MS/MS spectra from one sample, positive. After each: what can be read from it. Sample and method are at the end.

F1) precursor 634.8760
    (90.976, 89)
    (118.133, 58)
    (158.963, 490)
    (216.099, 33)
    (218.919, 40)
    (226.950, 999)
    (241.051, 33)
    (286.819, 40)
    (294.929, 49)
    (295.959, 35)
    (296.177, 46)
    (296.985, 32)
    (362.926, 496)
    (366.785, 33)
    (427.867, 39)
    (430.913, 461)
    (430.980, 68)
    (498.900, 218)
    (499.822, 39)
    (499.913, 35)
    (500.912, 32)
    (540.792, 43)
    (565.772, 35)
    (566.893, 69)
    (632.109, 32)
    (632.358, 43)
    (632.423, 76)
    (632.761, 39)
Reads as inorganic or metal-containing ion. (p = 0.80). Retention 874 s.

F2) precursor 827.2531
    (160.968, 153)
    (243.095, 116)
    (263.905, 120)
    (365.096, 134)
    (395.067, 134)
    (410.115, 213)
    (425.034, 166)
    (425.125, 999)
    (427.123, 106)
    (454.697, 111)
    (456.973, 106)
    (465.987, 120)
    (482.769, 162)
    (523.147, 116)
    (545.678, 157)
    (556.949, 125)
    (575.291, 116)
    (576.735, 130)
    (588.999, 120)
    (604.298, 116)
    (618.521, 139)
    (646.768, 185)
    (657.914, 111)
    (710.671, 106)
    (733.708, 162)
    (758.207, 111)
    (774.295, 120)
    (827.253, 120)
Tentative composition C42H44NaO16+. Retention 317 s.

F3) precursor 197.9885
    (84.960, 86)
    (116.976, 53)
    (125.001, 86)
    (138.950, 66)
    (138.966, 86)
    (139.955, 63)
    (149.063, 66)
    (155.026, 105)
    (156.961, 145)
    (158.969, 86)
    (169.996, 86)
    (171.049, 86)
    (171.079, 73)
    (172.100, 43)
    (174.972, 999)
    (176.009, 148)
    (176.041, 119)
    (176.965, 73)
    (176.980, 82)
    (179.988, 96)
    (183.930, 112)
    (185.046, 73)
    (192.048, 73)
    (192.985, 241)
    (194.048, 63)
Reads as inorganic or metal-containing ion. A better scan would help confirm this. (p = 0.76). Retention 406 s.

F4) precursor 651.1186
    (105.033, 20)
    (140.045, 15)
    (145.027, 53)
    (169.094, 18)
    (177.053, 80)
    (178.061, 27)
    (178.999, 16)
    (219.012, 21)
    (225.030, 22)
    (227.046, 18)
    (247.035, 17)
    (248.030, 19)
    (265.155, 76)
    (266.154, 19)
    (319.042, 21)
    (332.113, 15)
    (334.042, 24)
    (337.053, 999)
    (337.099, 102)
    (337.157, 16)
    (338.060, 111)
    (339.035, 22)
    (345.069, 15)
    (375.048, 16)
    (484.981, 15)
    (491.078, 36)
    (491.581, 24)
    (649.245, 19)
Tentative composition C26H28NaO18+. A better scan would help confirm this. (p = 0.63). Retention 94 s.
Peak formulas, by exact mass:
265.155 C17H22NaO+
145.027 C9H5O2+

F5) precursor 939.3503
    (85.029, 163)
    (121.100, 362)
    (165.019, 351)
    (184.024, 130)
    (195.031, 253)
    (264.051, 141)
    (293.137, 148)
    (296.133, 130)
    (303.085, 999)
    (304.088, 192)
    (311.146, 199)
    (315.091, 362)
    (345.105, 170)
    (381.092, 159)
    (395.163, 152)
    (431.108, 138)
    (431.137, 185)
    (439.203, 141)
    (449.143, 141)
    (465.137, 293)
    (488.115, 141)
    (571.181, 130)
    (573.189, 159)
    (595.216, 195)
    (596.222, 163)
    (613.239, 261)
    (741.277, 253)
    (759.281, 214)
Losses from the precursor: C6H12O6 to 759.281. By mass alone: 85.029 C4H5O2+. No formula scored well. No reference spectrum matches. Retention 214 s.

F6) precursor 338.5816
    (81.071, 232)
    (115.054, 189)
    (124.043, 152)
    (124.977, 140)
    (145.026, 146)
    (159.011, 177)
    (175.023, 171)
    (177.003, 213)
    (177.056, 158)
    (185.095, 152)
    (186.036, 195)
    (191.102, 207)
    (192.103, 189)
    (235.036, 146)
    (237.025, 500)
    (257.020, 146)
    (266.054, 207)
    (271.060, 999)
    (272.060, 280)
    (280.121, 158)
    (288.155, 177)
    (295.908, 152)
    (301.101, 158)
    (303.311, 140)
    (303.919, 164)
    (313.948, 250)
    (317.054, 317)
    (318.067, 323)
By mass alone: 115.054 C9H7+, 81.071 C6H9+. No formula scored well. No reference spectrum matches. Retention 164 s.

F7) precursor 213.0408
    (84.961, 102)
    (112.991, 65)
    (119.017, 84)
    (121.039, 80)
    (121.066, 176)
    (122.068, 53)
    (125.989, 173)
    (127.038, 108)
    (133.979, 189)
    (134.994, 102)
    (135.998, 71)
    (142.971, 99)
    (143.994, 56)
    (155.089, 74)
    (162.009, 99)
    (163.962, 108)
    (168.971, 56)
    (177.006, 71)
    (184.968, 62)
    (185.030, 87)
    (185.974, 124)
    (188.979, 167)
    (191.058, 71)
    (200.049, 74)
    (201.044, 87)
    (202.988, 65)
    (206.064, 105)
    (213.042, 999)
Losses from the precursor: C6H6 to 134.994. No formula scored well. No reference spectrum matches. Retention 112 s.

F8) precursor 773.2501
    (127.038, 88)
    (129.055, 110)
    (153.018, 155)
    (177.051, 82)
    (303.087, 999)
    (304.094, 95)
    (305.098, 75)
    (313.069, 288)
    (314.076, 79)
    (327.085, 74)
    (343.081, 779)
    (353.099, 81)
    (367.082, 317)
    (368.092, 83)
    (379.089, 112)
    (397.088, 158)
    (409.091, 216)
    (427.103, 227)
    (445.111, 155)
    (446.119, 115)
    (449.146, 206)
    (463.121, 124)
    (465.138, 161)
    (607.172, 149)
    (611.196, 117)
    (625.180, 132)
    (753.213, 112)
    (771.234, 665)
Likely alpha-Glucosyl Hesperidin, COc1ccc(C2CC(=O)c3c(O)cc(OC4OC(COC5OC(C)C(O)C(O)C5O)C(OC5OC(CO)C(O)C(O)C5O)C(O)C4O)cc3O2)cc1O or a close isomer (C34H44O20, [M+H]+). (p = 0.79). Retention 138 s.
Peak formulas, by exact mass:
625.180 C28H33O16+
611.196 C28H35O15+
607.172 C21H35O20+
465.138 C22H25O11+
463.121 C22H23O11+
449.146 C22H25O10+
445.111 C22H21O10+
427.103 C22H19O9+
409.091 C22H17O8+
379.089 C14H19O12+
367.082 C20H15O7+
353.099 C20H17O6+
343.081 C18H15O7+
327.085 C18H15O6+
313.069 C17H13O6+
305.098 C23H13O+
303.087 C16H15O6+
153.018 C7H5O4+
129.055 C6H9O3+
127.038 C6H7O3+

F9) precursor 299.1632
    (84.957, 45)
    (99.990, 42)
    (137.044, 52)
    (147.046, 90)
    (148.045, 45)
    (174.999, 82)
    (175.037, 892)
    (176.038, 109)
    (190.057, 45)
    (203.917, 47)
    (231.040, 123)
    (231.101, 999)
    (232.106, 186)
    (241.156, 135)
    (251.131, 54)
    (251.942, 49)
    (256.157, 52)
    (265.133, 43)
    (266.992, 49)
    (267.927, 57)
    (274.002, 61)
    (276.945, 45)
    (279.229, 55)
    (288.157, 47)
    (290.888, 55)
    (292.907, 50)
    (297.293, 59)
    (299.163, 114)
Ion C19H23O3+, likely [M+H]+ of C19H22O3; structure open. A better scan would help confirm this. (p = 0.77). Retention 489 s.
Peak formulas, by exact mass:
299.163 C19H23O3+ precursor
231.101 C14H15O3+ (C5H8 lost)
175.037 C10H7O3+
Ranked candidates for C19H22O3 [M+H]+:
8-(3',3'-dimethylallyl)-7-(3',3'-dimethylallyloxy)coumarin, CC(C)=CCOc1ccc2ccc(=O)oc2c1CC=C(C)C, p=26%
3-[(2E)-3,7-dimethylocta-2,6-dienyl]-4-hydroxychromen-2-one, CC(C)=CCCC(C)=CCc1c(O)c2ccccc2oc1=O, p=4%
7-(3-methylbut-2-enoxy)-6-(3-methylbut-2-enyl)chromen-2-one, CC(C)=CCOc1cc2oc(=O)ccc2cc1CC=C(C)C, p=3%
none of these, p=67%

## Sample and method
Organism: Citrus sinensis
MS platform: maXis 4G
Preparation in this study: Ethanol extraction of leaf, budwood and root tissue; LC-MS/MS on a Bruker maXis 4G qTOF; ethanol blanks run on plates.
Sample: setting: orchard grove; strain: Parson Brown scion; disease rating: 3; health: Sick; material: Leaf; extract: ethanol; genotype: rootstock Sour Orange
Data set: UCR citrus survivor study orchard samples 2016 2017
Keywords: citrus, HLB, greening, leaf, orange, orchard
